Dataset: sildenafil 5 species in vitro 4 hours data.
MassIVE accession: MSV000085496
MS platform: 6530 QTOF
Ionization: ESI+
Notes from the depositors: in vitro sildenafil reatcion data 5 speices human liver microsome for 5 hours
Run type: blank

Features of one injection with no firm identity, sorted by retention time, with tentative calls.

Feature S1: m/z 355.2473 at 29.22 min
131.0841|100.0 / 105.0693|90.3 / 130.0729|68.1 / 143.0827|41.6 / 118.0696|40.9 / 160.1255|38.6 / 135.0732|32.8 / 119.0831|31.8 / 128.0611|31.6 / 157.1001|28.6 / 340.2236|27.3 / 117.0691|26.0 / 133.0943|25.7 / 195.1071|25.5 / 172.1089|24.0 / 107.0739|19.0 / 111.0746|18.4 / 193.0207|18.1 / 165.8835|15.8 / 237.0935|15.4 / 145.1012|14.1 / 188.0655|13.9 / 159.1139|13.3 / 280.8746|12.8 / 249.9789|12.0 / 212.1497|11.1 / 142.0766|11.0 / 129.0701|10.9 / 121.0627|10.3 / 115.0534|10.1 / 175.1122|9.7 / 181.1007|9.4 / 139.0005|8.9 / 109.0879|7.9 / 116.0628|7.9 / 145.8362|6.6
Best ion formula, uncertain: C20H35O5+. Much of the strong signal is not assigned to this ion.

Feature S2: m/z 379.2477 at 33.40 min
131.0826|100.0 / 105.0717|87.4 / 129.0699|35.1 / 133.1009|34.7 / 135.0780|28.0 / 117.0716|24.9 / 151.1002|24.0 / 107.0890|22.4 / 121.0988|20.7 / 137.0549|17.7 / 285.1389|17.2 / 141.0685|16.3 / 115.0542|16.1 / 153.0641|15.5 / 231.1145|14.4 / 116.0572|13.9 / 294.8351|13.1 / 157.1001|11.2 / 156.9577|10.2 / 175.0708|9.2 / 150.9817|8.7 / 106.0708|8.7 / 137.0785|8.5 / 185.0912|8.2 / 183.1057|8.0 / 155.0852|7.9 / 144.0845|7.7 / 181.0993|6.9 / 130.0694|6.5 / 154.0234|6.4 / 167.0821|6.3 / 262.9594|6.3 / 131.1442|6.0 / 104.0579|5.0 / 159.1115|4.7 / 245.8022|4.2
Best ion formula, uncertain: C22H35O5+. Much of the strong signal is not assigned to this ion.

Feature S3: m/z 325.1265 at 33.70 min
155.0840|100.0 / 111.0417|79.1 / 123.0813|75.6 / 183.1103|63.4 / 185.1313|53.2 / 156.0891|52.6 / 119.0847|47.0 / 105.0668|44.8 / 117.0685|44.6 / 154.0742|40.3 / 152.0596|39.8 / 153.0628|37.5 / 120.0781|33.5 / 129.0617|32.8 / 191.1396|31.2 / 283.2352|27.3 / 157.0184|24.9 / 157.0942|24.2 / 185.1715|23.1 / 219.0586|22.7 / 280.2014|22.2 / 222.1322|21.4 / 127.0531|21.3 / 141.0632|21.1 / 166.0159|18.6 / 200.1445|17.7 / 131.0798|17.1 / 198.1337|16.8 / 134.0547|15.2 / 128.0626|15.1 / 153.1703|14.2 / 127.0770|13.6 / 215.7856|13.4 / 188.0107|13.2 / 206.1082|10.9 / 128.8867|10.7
Best ion formula, uncertain: C16H21O7+. A better scan would help confirm this. Much of the strong signal is not assigned to this ion.

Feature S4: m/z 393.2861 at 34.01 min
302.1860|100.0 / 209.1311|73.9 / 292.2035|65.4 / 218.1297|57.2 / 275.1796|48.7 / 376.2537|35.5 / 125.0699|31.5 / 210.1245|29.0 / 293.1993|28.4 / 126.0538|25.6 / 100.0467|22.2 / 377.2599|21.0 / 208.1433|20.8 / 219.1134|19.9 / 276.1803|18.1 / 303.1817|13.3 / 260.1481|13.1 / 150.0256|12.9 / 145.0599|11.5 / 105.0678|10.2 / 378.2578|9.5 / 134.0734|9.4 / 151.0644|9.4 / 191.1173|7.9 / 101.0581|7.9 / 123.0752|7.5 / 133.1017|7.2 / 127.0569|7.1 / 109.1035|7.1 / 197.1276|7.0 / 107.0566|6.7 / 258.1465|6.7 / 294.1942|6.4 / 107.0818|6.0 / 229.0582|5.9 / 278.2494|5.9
Best ion formula, uncertain: C21H37N4O3+.

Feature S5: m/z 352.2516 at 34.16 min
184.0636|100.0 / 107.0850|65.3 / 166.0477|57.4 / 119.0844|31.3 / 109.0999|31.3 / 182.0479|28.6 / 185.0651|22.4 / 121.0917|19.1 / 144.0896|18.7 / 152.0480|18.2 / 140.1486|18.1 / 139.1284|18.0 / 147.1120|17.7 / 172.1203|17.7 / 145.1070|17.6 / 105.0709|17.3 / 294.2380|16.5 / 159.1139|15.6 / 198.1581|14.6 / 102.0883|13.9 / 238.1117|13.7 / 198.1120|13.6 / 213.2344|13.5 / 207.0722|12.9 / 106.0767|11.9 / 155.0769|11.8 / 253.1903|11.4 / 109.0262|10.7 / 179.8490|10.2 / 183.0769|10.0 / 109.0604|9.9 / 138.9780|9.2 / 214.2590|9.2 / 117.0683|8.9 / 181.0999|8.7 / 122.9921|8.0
[M+H]+ of C17H37NO4S; probably dodecyl-(2-hydroxy-3-sulfopropyl)-dimethylazanium, CCCCCCCCCCCC[N+](C)(C)CC(O)CS(=O)(=O)[O-] or a near isomer.

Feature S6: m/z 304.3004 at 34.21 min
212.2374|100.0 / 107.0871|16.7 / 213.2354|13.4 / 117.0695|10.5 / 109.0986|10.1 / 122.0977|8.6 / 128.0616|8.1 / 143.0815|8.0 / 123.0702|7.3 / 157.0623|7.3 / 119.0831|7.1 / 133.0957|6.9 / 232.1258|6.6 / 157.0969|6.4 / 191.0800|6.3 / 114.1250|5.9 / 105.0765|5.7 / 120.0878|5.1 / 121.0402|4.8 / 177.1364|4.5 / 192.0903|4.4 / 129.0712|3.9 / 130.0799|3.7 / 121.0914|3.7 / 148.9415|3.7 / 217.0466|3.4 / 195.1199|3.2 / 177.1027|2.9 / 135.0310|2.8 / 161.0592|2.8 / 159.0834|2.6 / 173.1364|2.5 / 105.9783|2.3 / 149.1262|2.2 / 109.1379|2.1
Tentatively Benzododecinium, CCCCCCCCCCCC[N+](C)(C)Cc1ccccc1 or a related isomer (C21H38N, [M]+).
Ranked candidates for C21H38N [M]+: Benzododecinium, CCCCCCCCCCCC[N+](C)(C)Cc1ccccc1, p=62% | other, p=38%
Peak formulas, by exact mass: 117.0695 C9H9+ (C12H29N lost) | 122.0977 C8H12N+ (C13H26 lost) | 212.2374 C14H30N+ (C7H8 lost)

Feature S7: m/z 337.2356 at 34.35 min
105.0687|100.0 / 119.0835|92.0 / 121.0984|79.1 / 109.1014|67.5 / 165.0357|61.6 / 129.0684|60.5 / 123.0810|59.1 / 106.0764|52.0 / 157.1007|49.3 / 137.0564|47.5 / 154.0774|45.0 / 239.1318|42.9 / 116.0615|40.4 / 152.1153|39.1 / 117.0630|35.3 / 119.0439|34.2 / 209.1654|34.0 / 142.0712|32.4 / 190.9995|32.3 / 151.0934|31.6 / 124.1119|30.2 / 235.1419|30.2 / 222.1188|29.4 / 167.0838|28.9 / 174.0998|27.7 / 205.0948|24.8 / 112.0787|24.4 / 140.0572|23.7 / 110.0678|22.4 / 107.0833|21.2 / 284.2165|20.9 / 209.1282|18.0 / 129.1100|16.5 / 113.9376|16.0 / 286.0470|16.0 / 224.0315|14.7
Best ion formula, uncertain: C20H33O4+. A better scan would help confirm this. Much of the strong signal is not assigned to this ion.

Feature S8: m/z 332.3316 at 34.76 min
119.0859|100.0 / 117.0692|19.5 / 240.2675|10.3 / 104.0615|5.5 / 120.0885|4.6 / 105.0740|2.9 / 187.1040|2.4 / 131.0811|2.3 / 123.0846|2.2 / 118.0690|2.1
Tentatively dodecyl-[(4-ethylphenyl)methyl]-dimethylazanium, CCCCCCCCCCCC[N+](C)(C)Cc1ccc(CC)cc1 or a related isomer (C23H42N, [M]+).
Ranked candidates for C23H42N [M]+: dodecyl-[(4-ethylphenyl)methyl]-dimethylazanium, CCCCCCCCCCCC[N+](C)(C)Cc1ccc(CC)cc1, p=55% | other, p=45%
Peak formulas, by exact mass: 119.0859 C9H11+

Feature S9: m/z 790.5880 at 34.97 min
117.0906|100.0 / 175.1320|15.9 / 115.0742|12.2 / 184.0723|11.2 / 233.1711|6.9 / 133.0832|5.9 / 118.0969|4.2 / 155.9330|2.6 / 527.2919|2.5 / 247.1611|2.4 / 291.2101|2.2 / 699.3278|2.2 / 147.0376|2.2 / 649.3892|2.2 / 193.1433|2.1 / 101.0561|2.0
Likely CC(O)COC(C)COC(C)COC(C)COC(C)COC(C)COC(C)COC(C)COC(C)COC(C)COC(C)COC(C)COC(C)CO (C39H80O14, [M+NH4]+). Likely class: Organooxygen compounds.
Ranked candidates for C39H80O14 [M+NH4]+: CC(O)COC(C)COC(C)COC(C)COC(C)COC(C)COC(C)COC(C)COC(C)COC(C)COC(C)COC(C)COC(C)CO, p=71% | other, p=29%
Peak formulas, by exact mass: 117.0906 C6H13O2+

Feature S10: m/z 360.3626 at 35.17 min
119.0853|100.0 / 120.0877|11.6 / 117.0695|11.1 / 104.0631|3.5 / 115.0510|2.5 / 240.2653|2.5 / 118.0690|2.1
Tentatively (4-ethylphenyl)methyl-dimethyl-tetradecylazanium, CCCCCCCCCCCCCC[N+](C)(C)Cc1ccc(CC)cc1 or a related isomer (C25H46N, [M]+). Likely class: Benzene and substituted derivatives.
Ranked candidates for C25H46N [M]+: (4-ethylphenyl)methyl-dimethyl-tetradecylazanium, CCCCCCCCCCCCCC[N+](C)(C)Cc1ccc(CC)cc1, p=59% | other, p=41%
Peak formulas, by exact mass: 117.0695 C9H9+ | 119.0853 C9H11+

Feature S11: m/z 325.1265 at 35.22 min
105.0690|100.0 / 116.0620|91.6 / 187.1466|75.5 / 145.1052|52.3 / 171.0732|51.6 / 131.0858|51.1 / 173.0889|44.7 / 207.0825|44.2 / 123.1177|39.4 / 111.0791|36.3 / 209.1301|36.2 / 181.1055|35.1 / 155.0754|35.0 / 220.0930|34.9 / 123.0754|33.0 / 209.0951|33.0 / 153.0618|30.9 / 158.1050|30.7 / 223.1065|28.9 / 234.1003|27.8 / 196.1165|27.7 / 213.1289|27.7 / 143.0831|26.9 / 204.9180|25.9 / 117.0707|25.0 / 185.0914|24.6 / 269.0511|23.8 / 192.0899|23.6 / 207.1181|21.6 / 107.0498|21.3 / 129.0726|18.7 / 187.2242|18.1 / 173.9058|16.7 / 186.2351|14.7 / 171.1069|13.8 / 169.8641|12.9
Best ion formula, uncertain: C16H21O7+. A better scan would help confirm this. Much of the strong signal is not assigned to this ion.

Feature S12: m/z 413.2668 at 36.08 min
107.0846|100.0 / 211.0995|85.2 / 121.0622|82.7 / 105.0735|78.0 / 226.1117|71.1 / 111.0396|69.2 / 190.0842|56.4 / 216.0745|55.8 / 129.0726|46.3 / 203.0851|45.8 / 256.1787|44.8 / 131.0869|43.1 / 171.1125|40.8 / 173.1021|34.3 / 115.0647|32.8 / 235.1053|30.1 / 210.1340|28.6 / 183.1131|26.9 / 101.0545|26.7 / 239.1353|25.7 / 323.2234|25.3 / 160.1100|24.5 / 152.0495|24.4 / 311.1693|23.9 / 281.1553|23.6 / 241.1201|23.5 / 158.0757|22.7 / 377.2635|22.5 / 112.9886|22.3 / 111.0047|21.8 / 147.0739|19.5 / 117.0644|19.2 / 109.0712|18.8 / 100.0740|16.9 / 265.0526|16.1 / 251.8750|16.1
Best ion formula, uncertain: C24H38NaO4+. A better scan would help confirm this. Much of the strong signal is not assigned to this ion.

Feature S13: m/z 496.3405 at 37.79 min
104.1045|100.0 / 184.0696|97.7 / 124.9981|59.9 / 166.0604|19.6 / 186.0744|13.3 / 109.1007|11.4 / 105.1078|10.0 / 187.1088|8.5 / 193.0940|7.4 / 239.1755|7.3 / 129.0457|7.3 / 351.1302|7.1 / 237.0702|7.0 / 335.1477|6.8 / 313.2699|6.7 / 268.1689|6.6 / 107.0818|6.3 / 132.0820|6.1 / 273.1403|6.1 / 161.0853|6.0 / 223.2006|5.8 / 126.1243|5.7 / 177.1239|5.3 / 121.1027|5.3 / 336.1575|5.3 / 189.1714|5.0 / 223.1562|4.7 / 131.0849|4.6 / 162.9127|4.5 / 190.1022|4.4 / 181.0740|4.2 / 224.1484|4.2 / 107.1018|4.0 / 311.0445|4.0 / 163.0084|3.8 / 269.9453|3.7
The ion is C24H51NO7P+. Much of the strong signal is not assigned to this ion.

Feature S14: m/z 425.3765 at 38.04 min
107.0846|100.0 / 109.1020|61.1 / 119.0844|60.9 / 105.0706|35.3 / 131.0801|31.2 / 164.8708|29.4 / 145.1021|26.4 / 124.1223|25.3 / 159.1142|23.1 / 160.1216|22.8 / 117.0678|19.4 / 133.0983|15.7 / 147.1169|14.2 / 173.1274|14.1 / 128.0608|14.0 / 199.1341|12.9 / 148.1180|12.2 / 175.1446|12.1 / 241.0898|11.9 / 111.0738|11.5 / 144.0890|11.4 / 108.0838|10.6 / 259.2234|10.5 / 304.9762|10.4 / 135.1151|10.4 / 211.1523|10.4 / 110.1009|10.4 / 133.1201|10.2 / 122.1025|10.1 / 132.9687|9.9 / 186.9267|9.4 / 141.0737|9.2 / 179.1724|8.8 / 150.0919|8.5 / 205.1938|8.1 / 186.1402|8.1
The ion is C30H49O+. A better scan would help confirm this. Much of the strong signal is not assigned to this ion.

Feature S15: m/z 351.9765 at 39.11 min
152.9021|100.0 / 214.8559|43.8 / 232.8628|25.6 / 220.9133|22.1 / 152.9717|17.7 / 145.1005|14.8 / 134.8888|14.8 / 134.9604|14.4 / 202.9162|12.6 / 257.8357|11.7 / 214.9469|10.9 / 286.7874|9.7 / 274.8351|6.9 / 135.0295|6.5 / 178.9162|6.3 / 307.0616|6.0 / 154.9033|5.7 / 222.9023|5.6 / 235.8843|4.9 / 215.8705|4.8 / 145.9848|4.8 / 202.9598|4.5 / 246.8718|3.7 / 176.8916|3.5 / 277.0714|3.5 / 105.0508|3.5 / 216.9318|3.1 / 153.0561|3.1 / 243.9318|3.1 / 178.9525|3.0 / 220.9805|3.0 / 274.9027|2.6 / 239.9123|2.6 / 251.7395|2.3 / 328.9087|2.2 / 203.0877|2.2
Reads as inorganic or metal-containing ion.
